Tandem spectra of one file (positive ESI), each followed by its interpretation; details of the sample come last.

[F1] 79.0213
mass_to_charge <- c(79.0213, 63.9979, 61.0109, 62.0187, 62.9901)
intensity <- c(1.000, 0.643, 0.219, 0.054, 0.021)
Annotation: C2H6OS, seen as [M+H]+; assigned to Dimethyl sulfoxide, C[S+](C)[O-]. Estimated probability 0.90. It comes off at 14.8 min.
Ranked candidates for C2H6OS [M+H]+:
  Dimethyl sulfoxide, C[S+](C)[O-] 0.90
  none of these 0.10
Peaks:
  61.0109 C2H5S+
  79.0213 C2H7OS+ (precursor)

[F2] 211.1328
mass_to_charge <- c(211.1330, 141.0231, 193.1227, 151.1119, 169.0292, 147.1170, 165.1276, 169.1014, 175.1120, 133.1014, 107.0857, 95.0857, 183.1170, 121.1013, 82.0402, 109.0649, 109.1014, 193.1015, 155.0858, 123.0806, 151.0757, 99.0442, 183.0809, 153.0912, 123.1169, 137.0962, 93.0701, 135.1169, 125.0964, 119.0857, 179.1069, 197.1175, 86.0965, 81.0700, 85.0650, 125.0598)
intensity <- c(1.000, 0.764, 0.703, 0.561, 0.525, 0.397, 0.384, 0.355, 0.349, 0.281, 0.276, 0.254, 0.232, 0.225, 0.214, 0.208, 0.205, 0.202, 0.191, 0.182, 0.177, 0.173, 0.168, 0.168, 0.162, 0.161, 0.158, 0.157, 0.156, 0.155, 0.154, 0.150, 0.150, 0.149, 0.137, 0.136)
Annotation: Losses from the precursor: H2O to 193.1227, CH2O2 to 165.1276, C2H4O2 to 151.1119, CH2O2 + H2O to 147.1170. Small ions: 165.1276 C11H17O+, 151.1119 C10H15O+, 147.1170 C11H15+, 137.0962 C9H13O+, 135.1169 C10H15+, 133.1014 C10H13+, 125.0964 C8H13O+, 123.1169 C9H15+, 123.0806 C8H11O+, 121.1013 C9H13+, 119.0857 C9H11+, 109.1014 C8H13+, 109.0649 C7H9O+, 107.0857 C8H11+, 99.0442 C5H7O2+, 95.0857 C7H11+, 93.0701 C7H9+, 86.0965 C5H12N+, 85.0650 C5H9O+, 81.0700 C6H9+. Formula: undetermined. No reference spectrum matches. It comes off at 15.0 min.

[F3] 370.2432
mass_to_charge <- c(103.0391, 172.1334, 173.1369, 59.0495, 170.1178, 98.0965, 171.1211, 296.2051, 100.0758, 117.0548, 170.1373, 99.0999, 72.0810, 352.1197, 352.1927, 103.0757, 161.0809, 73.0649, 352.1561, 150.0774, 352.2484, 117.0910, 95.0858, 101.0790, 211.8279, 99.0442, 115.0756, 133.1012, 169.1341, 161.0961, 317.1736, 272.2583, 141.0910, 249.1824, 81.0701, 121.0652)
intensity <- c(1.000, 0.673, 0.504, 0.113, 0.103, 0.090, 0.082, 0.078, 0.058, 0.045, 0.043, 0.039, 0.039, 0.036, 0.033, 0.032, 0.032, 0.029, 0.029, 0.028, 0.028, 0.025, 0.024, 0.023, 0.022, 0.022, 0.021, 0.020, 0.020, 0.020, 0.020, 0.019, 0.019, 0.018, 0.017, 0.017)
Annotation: Tentative composition C16H36NO8+. This scan alone may not settle the call. Estimated probability 0.84. It comes off at 14.8 min.
Peaks:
  59.0495 C3H7O+
  103.0391 C4H7O3+
  117.0548 C5H9O3+
  170.1178 C9H16NO2+
  172.1334 C9H18NO2+

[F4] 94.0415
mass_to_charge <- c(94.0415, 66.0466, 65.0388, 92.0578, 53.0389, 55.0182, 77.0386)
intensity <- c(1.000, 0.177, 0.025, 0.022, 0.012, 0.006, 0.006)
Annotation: Losses from the precursor: CO to 66.0466. Small ions: 65.0388 C5H5+, 53.0389 C4H5+. Formula: undetermined. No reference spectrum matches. It comes off at 14.8 min.

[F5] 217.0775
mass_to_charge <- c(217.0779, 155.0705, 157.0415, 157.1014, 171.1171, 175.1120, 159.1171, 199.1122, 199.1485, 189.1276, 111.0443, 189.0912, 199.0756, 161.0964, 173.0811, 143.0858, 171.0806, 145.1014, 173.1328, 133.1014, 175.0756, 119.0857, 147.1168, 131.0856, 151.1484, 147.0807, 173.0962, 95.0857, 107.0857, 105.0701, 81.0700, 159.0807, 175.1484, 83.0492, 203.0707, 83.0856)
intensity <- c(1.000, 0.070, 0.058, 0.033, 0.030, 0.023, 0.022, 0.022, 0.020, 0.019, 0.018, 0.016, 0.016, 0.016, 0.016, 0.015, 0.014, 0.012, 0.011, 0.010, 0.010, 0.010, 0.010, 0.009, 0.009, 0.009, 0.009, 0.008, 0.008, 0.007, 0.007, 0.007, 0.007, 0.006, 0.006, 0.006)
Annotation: Tentative composition C13H14OP+. It comes off at 14.8 min.

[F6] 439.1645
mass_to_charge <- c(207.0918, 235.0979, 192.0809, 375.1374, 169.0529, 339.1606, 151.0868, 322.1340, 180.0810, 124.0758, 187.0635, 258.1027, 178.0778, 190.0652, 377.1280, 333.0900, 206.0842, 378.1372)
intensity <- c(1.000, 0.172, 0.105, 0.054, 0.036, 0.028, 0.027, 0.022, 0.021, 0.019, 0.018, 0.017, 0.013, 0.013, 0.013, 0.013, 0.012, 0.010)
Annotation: Tentatively CC(O)CCc1nc(Cl)c(CO)n1Cc1ccc(-c2ccccc2-c2nn[nH]n2)cc1 or a related isomer (C22H23ClN6O2, [M+H]+). Estimated probability 0.52. It comes off at 15.0 min.
Ranked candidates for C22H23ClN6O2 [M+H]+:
  CC(O)CCc1nc(Cl)c(CO)n1Cc1ccc(-c2ccccc2-c2nn[nH]n2)cc1 0.27
  CCCC(O)c1nc(Cl)c(CO)n1Cc1ccc(-c2ccccc2-c2nn[nH]n2)cc1 0.06
  none of these 0.67
Peaks:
  192.0809 C14H10N+
  207.0918 C14H11N2+
  235.0979 C14H11N4+

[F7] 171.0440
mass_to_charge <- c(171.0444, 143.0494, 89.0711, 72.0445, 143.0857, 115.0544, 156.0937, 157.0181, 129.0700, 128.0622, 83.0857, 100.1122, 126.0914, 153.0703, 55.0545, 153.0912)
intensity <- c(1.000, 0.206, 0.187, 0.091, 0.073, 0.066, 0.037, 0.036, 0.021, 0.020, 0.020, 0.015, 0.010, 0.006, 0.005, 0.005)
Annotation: Losses from the precursor: CO to 143.0494. Small ions: 115.0544 C9H7+, 89.0711 C3H9N2O+. Formula: undetermined. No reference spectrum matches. It comes off at 14.8 min.

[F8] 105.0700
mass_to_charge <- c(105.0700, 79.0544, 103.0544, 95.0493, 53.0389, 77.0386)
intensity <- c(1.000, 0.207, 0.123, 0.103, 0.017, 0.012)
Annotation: Ion formula C8H9+; adduct and structure open. It comes off at 14.8 min.

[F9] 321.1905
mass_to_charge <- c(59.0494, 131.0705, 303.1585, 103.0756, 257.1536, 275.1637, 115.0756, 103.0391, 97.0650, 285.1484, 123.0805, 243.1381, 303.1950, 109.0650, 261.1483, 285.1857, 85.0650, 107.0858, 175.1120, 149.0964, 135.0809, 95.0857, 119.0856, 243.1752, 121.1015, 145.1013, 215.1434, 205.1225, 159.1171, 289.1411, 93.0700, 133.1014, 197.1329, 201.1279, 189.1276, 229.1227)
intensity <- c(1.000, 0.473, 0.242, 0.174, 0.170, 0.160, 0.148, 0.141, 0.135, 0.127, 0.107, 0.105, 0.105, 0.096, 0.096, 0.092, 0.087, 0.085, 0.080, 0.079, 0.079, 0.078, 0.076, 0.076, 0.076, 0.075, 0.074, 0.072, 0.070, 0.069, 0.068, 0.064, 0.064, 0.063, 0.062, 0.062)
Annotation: Tentative composition C15H29O7+. Another ion of the same compound would help confirm this. Estimated probability 0.68. It comes off at 14.8 min.
Peaks:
  59.0494 C3H7O+
  85.0650 C5H9O+
  93.0700 C7H9+
  95.0857 C7H11+
  97.0650 C6H9O+
  103.0391 C4H7O3+
  103.0756 C5H11O2+
  107.0858 C8H11+
  109.0650 C7H9O+
  115.0756 C6H11O2+
  119.0856 C9H11+
  121.1015 C9H13+
  123.0805 C8H11O+
  131.0705 C6H11O3+
  133.1014 C10H13+
  135.0809 C9H11O+
  145.1013 C11H13+
  149.0964 C10H13O+
  159.1171 C12H15+
  175.1120 C12H15O+
  189.1276 C13H17O+
  201.1279 C14H17O+
  205.1225 C13H17O2+

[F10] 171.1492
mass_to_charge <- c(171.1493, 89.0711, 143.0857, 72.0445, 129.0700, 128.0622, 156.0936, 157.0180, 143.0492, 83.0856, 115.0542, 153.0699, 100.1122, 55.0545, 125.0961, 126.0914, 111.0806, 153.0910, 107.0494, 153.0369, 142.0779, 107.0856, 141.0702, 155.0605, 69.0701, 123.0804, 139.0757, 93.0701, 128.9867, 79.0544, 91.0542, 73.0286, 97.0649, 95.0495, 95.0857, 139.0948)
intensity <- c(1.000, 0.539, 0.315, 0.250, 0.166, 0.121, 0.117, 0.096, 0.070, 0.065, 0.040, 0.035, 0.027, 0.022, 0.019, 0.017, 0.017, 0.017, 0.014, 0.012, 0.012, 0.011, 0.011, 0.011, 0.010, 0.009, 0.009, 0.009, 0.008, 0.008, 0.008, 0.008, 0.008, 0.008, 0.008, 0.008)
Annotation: Ion C9H19N2O+, likely [M+H]+ of C9H18N2O; structure open. It comes off at 14.9 min.

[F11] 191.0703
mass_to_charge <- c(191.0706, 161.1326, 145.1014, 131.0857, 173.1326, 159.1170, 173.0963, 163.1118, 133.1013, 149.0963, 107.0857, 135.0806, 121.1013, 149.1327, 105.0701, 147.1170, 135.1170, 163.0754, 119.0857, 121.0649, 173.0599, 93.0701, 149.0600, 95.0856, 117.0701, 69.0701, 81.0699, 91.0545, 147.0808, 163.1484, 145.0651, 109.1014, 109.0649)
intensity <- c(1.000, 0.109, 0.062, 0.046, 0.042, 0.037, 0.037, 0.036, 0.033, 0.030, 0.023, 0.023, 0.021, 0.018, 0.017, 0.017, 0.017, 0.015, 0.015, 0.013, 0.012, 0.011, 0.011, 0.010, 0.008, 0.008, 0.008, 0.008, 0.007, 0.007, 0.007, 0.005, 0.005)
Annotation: Tentative composition C11H11O3+. It comes off at 15.0 min.

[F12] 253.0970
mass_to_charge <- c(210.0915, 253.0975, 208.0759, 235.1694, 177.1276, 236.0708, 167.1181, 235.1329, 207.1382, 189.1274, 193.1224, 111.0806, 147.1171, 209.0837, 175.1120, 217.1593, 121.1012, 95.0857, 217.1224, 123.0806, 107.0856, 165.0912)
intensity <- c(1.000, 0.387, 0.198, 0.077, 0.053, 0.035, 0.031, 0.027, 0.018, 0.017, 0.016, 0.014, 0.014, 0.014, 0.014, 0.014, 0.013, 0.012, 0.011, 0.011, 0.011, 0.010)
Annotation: Tentatively 2-Hydroxycarbamazepine, NC(=O)N1c2ccccc2C=Cc2cc(O)ccc21 or a related isomer (C15H12N2O2, [M+H]+). Class: Benzazepines. Estimated probability 0.65. It comes off at 14.9 min.
Ranked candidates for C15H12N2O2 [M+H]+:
  Oxcarbazepine, NC(=O)N1c2ccccc2CC(=O)c2ccccc21 0.30
  NC(=O)N1C2=CC3OC3C=C2C=Cc2ccccc21 0.11
  Carbamazepine-10,11-epoxide, NC(=O)N1c2ccccc2C2OC2c2ccccc21 0.10
  2-Hydroxycarbamazepine, NC(=O)N1c2ccccc2C=Cc2cc(O)ccc21 0.07
  3-Hydroxycarbamazepine, NC(=O)N1c2ccccc2C=Cc2ccc(O)cc21 0.06
  none of these 0.36
Peaks:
  208.0759 C14H10NO+
  210.0915 C14H12NO+
  253.0975 C15H13N2O2+ (precursor)

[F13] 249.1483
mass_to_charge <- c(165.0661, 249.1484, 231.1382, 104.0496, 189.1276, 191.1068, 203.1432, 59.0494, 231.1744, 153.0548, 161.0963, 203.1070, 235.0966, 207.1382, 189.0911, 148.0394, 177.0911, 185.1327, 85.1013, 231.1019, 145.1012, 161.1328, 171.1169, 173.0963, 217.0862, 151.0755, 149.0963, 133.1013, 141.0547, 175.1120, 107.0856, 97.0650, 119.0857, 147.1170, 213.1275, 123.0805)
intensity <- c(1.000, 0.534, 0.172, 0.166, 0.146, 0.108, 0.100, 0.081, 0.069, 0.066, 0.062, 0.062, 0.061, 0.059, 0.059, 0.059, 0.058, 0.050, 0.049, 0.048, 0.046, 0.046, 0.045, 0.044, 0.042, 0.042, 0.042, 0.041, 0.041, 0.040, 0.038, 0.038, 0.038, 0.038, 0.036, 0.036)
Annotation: Ion C15H21O3+, likely [M+H]+ of C15H20O3; structure open. It comes off at 14.9 min.

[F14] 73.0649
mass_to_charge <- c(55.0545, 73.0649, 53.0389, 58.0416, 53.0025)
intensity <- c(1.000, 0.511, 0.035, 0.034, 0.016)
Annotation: Ion C4H9O+, likely [M+H]+ of C4H8O; structure open. Class: Organooxygen compounds. Estimated probability 0.95. It comes off at 14.8 min.
Ranked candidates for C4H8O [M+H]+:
  Butanone, CCC(C)=O 0.47
  2-methylpropanal, CC(C)C=O 0.11
  none of these 0.42
Peaks:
  55.0545 C4H7+
  73.0649 C4H9O+ (precursor)

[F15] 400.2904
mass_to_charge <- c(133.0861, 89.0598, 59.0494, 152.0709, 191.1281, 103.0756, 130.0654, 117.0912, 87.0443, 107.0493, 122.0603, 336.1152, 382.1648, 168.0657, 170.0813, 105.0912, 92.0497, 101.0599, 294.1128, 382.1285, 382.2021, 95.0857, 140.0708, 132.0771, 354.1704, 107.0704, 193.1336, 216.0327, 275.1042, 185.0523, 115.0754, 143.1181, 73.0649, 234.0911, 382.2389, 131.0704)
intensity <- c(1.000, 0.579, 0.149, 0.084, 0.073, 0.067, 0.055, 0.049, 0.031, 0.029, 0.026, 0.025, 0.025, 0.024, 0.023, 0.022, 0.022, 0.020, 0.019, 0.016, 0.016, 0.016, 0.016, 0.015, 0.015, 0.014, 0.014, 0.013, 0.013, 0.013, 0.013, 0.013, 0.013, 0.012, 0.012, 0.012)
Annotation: Ion C18H42NO8+, likely [M+NH4]+ of C18H38O8; structure open. Class: Organooxygen compounds. This scan alone may not settle the call. Estimated probability 0.91. It comes off at 14.9 min.
Ranked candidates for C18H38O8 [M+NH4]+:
  CC(O)COC(C)COC(C)COC(C)COCCOCCOCCO (in silico) 0.07
  CC(CO)OCC(C)OCC(C)OCC(C)OCCOCCOCCO (in silico) 0.05
  none of these 0.88
Peaks:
  59.0494 C3H7O+
  89.0598 C4H9O2+
  103.0756 C5H11O2+
  117.0912 C6H13O2+
  133.0861 C6H13O3+
  152.0709 C8H10NO2+
  191.1281 C9H19O4+

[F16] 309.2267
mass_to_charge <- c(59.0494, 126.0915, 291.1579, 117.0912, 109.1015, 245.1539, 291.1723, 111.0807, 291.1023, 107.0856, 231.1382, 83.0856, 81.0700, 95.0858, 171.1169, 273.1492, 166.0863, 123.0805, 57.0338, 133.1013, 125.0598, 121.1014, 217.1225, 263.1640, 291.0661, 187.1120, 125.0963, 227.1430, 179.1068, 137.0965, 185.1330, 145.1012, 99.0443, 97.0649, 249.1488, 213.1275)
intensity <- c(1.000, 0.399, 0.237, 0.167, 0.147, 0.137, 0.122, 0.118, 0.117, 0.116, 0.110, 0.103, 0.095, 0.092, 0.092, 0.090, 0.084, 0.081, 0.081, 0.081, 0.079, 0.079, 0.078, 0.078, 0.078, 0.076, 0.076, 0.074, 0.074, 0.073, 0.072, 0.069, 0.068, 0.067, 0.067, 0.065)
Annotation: Ion C15H33O6+, likely [M+H]+ of C15H32O6; structure open. Estimated probability 0.89. It comes off at 14.9 min.
Peaks:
  57.0338 C3H5O+
  59.0494 C3H7O+
  81.0700 C6H9+
  83.0856 C6H11+
  95.0858 C7H11+
  97.0649 C6H9O+
  99.0443 C5H7O2+
  107.0856 C8H11+
  109.1015 C8H13+
  111.0807 C7H11O+
  117.0912 C6H13O2+
  121.1014 C9H13+
  123.0805 C8H11O+
  125.0598 C7H9O2+
  125.0963 C8H13O+
  133.1013 C10H13+
  137.0965 C9H13O+
  145.1012 C11H13+

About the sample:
Acquired on: Q Exactive HF
Material: river surface water
Method: LC-HRMS Q Exactive HF, positive mode
Setting: river, Luxembourg monitoring
Extract: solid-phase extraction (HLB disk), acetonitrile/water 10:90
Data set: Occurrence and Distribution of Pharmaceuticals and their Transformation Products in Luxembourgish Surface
